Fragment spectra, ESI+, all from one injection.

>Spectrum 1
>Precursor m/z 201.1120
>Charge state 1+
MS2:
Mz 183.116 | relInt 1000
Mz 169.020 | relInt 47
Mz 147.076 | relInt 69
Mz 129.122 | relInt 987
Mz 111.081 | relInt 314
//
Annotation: Tentative composition C10H17O4+. A better scan would help confirm this. Much of the strong signal is not assigned to this ion. tR 423 s.

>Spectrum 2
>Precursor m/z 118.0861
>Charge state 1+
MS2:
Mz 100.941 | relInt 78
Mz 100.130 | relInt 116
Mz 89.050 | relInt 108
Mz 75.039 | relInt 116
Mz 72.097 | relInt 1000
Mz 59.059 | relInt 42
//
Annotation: Tentative composition C5H12NO2+. Much of the strong signal is not assigned to this ion. tR 423 s.

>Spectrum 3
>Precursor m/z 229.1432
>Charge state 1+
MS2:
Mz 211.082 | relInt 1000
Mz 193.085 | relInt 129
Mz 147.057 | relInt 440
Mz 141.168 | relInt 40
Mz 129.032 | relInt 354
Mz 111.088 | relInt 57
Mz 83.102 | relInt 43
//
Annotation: The ion is C12H21O4+. A better scan would help confirm this. Much of the strong signal is not assigned to this ion. tR 423 s.

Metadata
Species: Homo sapiens
Mass spectrometer: LTQ Orbitrap Velos (Thermo Scientific)
Study design: Untargeted metabolomics of maternal plasma to study metabolic changes across the three trimesters of pregnancy. Runs are individual plasma samples and pooled QC injections acquired in two batches in positive mode.
This injection: material: maternal plasma
Data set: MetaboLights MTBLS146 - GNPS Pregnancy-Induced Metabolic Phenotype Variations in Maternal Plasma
